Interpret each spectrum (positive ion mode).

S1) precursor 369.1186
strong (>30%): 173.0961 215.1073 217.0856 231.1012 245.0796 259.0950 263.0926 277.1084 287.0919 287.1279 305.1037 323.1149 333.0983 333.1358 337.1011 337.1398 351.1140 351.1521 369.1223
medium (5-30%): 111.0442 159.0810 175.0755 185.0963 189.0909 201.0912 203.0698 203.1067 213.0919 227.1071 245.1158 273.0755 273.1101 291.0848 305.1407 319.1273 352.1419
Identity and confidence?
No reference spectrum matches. No formula scored well. Neutral losses: 2 H2O to 333.0983, CH2O2 + H2O to 305.1037. Low-mass fragments fit 111.0442 C6H7O2+. Observed at 3.7 min.

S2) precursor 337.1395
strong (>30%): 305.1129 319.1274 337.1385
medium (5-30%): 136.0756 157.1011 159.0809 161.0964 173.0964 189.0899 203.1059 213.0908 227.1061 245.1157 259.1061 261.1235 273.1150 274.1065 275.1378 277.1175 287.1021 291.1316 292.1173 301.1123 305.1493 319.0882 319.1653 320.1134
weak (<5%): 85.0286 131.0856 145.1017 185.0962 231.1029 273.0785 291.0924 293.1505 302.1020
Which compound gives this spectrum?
The ion is C16H21N2O6+. Observed at 3.4 min.

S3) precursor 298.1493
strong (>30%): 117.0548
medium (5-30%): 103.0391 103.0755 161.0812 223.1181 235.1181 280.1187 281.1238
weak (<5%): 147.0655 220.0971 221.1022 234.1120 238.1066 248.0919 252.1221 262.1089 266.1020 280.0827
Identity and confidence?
Tentatively COC(=O)COCCOCCOCCOCC(=O)O (C11H20O8, [M+NH4]+). Likely class: Carboxylic acids and derivatives. Confidence 0.56. Observed at 3.6 min.
Chance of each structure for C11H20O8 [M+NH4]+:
COC(=O)COCCOCCOCCOCC(=O)O: 0.56
something else: 0.44
Annotated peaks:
m/z 103.0391 C4H7O3+
m/z 103.0755 C5H11O2+
m/z 117.0548 C5H9O3+
m/z 161.0812 C7H13O4+
m/z 223.1181 C9H19O6+ (loss of C2H5NO2)
m/z 235.1181 C10H19O6+ (loss of CH5NO2)
m/z 281.1238 C11H21O8+ (loss of NH3)

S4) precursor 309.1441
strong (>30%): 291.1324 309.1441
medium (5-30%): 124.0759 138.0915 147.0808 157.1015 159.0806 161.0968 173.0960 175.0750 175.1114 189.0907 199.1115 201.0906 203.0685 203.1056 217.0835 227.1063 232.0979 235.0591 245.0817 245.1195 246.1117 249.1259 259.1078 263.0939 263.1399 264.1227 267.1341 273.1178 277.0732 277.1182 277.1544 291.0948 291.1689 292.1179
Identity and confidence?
The ion is C15H21N2O5+. Confidence 0.99. Observed at 3.7 min.
Annotated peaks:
m/z 124.0759 C7H10NO+
m/z 138.0915 C8H12NO+
m/z 147.0808 C10H11O+
m/z 157.1015 C12H13+
m/z 159.0806 C11H11O+
m/z 161.0968 C11H13O+
m/z 173.0960 C12H13O+
m/z 175.0750 C11H11O2+
m/z 175.1114 C12H15O+
m/z 189.0907 C12H13O2+
m/z 199.1115 C14H15O+
m/z 201.0906 C13H13O2+
m/z 232.0979 C13H14NO3+ (loss of C2H7NO2)
m/z 245.0817 C14H13O4+ (loss of CH8N2O)
m/z 259.1078 C14H15N2O3+ (loss of CH6O2)
m/z 263.1399 C14H19N2O3+ (loss of CH2O2)
m/z 264.1227 C14H18NO4+ (loss of CH3NO)
m/z 267.1341 C13H19N2O4+ (loss of C2H2O)
m/z 277.1182 C14H17N2O4+ (loss of CH4O)
m/z 292.1179 C15H18NO5+ (loss of NH3)
m/z 309.1441 precursor

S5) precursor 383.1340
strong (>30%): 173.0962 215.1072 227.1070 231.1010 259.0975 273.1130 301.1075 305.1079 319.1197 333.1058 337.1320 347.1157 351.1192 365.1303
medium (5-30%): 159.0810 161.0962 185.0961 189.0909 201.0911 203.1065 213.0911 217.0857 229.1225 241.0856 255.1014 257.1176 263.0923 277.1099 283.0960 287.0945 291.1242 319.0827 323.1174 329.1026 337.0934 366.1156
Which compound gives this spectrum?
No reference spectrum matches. No formula scored well. Neutral losses: C2H6O to 337.0934, 3 H2O to 329.1026. Observed at 3.5 min.

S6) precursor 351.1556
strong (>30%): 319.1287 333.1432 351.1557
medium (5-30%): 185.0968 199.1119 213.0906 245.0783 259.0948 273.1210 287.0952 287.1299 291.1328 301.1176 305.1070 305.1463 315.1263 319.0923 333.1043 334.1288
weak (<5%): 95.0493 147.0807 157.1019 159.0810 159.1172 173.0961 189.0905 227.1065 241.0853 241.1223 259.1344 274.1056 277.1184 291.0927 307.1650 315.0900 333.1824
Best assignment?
Best ion formula, uncertain: C17H23N2O6+. Observed at 3.5 min.

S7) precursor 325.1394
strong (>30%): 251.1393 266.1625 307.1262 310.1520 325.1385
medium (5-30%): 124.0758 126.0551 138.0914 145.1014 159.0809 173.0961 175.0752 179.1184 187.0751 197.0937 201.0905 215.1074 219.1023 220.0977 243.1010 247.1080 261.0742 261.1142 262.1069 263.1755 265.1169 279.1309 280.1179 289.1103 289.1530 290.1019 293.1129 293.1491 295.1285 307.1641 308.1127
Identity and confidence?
Best ion formula, uncertain: C15H21N2O6+. Observed at 3.6 min.

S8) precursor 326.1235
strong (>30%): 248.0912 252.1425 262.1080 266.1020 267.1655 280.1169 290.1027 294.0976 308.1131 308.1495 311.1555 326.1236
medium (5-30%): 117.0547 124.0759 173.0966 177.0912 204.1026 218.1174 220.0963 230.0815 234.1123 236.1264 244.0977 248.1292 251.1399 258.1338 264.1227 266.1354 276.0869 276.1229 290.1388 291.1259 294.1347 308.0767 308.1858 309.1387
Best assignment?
Ion C15H20NO7+, likely [M+H]+ of C15H19NO7; structure open. Confidence 0.80. Observed at 3.6 min.
Annotated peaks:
m/z 117.0547 C5H9O3+
m/z 124.0759 C7H10NO+
m/z 173.0966 C12H13O+
m/z 177.0912 C11H13O2+
m/z 204.1026 C12H14NO2+
m/z 218.1174 C13H16NO2+
m/z 220.0963 C12H14NO3+
m/z 230.0815 C13H12NO3+ (loss of C2H8O4)
m/z 234.1123 C13H16NO3+ (loss of C2H4O4)
m/z 244.0977 C14H14NO3+ (loss of CH6O4)
m/z 248.0912 C13H14NO4+ (loss of C2H6O3)
m/z 248.1292 C14H18NO3+ (loss of CH2O4)
m/z 262.1080 C14H16NO4+ (loss of CH2O2 + H2O)
m/z 264.1227 C14H18NO4+ (loss of CH2O3)
m/z 266.1020 C13H16NO5+ (loss of C2H4O2)
m/z 276.0869 C14H14NO5+ (loss of CH6O2)
m/z 290.1027 C15H16NO5+ (loss of 2 H2O)
m/z 294.0976 C14H16NO6+ (loss of CH4O)
m/z 308.1131 C15H18NO6+ (loss of H2O)
m/z 326.1236 precursor

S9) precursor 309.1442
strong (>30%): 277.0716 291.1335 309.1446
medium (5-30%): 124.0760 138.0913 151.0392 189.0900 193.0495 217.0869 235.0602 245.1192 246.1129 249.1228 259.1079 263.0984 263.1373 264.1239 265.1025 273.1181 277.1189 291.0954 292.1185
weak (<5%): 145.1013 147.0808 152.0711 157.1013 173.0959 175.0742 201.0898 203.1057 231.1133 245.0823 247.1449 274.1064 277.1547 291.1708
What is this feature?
The ion is C15H21N2O5+. Confidence 0.99. Observed at 3.5 min.
Annotated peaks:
m/z 124.0760 C7H10NO+
m/z 138.0913 C8H12NO+
m/z 145.1013 C11H13+
m/z 147.0808 C10H11O+
m/z 151.0392 C8H7O3+
m/z 152.0711 C8H10NO2+
m/z 157.1013 C12H13+
m/z 173.0959 C12H13O+
m/z 193.0495 C10H9O4+
m/z 217.0869 C13H13O3+ (loss of C2H8N2O2)
m/z 231.1133 C13H15N2O2+ (loss of C2H6O3)
m/z 235.0602 C12H11O5+ (loss of C3H10N2)
m/z 246.1129 C14H16NO3+ (loss of CH5NO2)
m/z 247.1449 C14H19N2O2+ (loss of CH2O3)
m/z 259.1079 C14H15N2O3+ (loss of CH6O2)
m/z 264.1239 C14H18NO4+ (loss of CH3NO)
m/z 277.1189 C14H17N2O4+ (loss of CH4O)
m/z 291.1335 C15H19N2O4+ (loss of H2O)
m/z 292.1185 C15H18NO5+ (loss of NH3)
m/z 309.1446 precursor

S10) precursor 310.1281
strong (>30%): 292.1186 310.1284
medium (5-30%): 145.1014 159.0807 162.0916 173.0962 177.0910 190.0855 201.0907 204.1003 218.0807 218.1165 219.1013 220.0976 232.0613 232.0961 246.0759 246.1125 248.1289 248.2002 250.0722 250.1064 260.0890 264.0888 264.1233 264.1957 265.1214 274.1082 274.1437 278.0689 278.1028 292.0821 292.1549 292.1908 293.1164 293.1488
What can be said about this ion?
Ion C15H20NO6+, likely [M+H]+ of C15H19NO6; structure open. Confidence 0.85. Observed at 3.6 min.
Annotated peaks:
m/z 145.1014 C11H13+
m/z 159.0807 C11H11O+
m/z 162.0916 C10H12NO+
m/z 173.0962 C12H13O+
m/z 177.0910 C11H13O2+
m/z 201.0907 C13H13O2+
m/z 218.0807 C12H12NO3+ (loss of C3H8O3)
m/z 219.1013 C13H15O3+ (loss of C2H5NO3)
m/z 220.0976 C12H14NO3+ (loss of C3H6O3)
m/z 232.0613 C12H10NO4+ (loss of C3H10O2)
m/z 246.0759 C13H12NO4+ (loss of C2H8O2)
m/z 246.1125 C14H16NO3+ (loss of CH2O2 + H2O)
m/z 248.1289 C14H18NO3+ (loss of CH2O3)
m/z 250.0722 C12H12NO5+ (loss of C3H8O)
m/z 264.1233 C14H18NO4+ (loss of CH2O2)
m/z 274.1082 C15H16NO4+ (loss of 2 H2O)
m/z 278.1028 C14H16NO5+ (loss of CH4O)
m/z 292.1186 C15H18NO5+ (loss of H2O)
m/z 310.1284 precursor

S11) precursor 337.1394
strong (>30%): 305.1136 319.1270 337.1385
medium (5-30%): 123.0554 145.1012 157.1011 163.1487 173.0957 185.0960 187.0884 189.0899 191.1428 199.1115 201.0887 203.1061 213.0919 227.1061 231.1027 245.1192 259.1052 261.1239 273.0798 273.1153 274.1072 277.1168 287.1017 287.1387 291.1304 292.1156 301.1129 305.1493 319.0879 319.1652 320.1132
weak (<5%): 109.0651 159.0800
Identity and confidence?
The ion is C16H21N2O6+. Observed at 3.5 min.

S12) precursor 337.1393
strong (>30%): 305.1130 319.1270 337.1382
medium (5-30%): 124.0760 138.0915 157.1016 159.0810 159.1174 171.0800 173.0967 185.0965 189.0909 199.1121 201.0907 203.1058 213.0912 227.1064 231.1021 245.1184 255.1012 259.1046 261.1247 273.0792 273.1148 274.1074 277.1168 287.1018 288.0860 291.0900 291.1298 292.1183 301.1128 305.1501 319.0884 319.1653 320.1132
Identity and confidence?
The ion is C16H21N2O6+. Observed at 3.6 min.

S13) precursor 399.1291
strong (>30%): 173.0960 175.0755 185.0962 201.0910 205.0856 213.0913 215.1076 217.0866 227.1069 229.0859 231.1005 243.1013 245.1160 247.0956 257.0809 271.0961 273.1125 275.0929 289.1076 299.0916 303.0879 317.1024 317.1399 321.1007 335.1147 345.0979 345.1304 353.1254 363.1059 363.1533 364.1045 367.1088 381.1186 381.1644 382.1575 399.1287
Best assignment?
Reads as calcium adduct ion (CaC15H28O8Na+). Confidence 0.84. Observed at 3.5 min.

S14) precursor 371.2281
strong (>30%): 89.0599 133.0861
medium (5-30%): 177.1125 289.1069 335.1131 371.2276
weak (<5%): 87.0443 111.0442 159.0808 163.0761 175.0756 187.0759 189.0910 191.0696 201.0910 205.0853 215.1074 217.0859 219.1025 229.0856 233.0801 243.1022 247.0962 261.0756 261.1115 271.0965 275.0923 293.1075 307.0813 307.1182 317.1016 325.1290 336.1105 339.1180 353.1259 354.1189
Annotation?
Tentatively Octaethylene glycol, OCCOCCOCCOCCOCCOCCOCCOCCO (C16H34O9, [M+H]+). Confidence 0.64. Observed at 3.6 min.
Chance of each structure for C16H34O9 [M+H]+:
Octaethylene glycol, OCCOCCOCCOCCOCCOCCOCCOCCO: 0.64
something else: 0.36
Annotated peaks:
m/z 87.0443 C4H7O2+
m/z 89.0599 C4H9O2+
m/z 133.0861 C6H13O3+
m/z 177.1125 C8H17O4+
m/z 371.2276 precursor

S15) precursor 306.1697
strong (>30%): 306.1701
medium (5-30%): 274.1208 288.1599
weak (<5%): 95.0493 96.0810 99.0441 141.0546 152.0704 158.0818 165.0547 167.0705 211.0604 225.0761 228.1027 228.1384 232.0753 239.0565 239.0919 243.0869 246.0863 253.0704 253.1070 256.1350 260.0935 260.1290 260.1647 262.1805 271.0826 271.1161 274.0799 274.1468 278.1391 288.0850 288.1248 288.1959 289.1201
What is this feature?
Ion C17H24NO4+, likely [M+H]+ of C17H23NO4; structure open. Confidence 0.81. Observed at 3.5 min.
Chance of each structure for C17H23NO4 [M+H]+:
COC1CC=C2CCN3CCCC4(O)COC(=O)C=C4C23C1: 0.09
COC1CC=C2CCN3CCCC4(CO)OC(=O)C=C4C23C1: 0.03
something else: 0.88
Annotated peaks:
m/z 95.0493 C6H7O+
m/z 96.0810 C6H10N+
m/z 99.0441 C5H7O2+
m/z 141.0546 C7H9O3+
m/z 152.0704 C8H10NO2+
m/z 158.0818 C7H12NO3+
m/z 165.0547 C9H9O3+
m/z 167.0705 C9H11O3+
m/z 228.1027 C14H14NO2+ (loss of C3H10O2)
m/z 228.1384 C15H18NO+ (loss of C2H6O3)
m/z 260.1290 C15H18NO3+ (loss of C2H6O)
m/z 260.1647 C16H22NO2+ (loss of CH2O2)
m/z 262.1805 C16H24NO2+ (loss of CO2)
m/z 274.1208 C16H18O4+•
m/z 278.1391 C15H20NO4+ (loss of C2H4)
m/z 288.1599 C17H22NO3+ (loss of H2O)
m/z 306.1701 precursor

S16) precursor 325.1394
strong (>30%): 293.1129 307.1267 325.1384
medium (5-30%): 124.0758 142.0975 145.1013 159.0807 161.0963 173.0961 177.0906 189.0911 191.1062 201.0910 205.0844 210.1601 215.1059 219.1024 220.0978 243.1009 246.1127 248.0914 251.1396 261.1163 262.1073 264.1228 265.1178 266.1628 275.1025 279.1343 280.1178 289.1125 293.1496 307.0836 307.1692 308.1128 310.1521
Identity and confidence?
The ion is C15H21N2O6+. Confidence 0.94. Observed at 3.5 min.
Annotated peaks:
m/z 124.0758 C7H10NO+
m/z 145.1013 C11H13+
m/z 159.0807 C11H11O+
m/z 161.0963 C11H13O+
m/z 173.0961 C12H13O+
m/z 177.0906 C11H13O2+
m/z 189.0911 C12H13O2+
m/z 191.1062 C12H15O2+
m/z 201.0910 C13H13O2+
m/z 219.1024 C13H15O3+
m/z 220.0978 C12H14NO3+
m/z 246.1127 C14H16NO3+ (loss of CH5NO3)
m/z 248.0914 C13H14NO4+ (loss of C2H7NO2)
m/z 251.1396 C13H19N2O3+ (loss of C2H2O3)
m/z 262.1073 C14H16NO4+ (loss of CH5NO2)
m/z 264.1228 C14H18NO4+ (loss of CH3NO2)
m/z 265.1178 C13H17N2O4+ (loss of C2H4O2)
m/z 275.1025 C14H15N2O4+ (loss of CH6O2)
m/z 279.1343 C14H19N2O4+ (loss of CH2O2)
m/z 280.1178 C14H18NO5+ (loss of CH3NO)
m/z 293.1129 C14H17N2O5+ (loss of CH4O)
m/z 308.1128 C15H18NO6+ (loss of NH3)
m/z 325.1384 precursor

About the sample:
Source given for the study: environmental samples
Acquired on: Q-Exactive
Preparation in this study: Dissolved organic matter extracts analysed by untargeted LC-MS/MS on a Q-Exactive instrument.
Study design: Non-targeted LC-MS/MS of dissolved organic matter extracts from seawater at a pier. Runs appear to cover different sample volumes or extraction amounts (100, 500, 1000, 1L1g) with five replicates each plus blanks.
Sample: material: seawater dissolved organic matter extract; method: Q-Exactive LC-MS/MS
Study: DOM Scripps Pier - 02162016
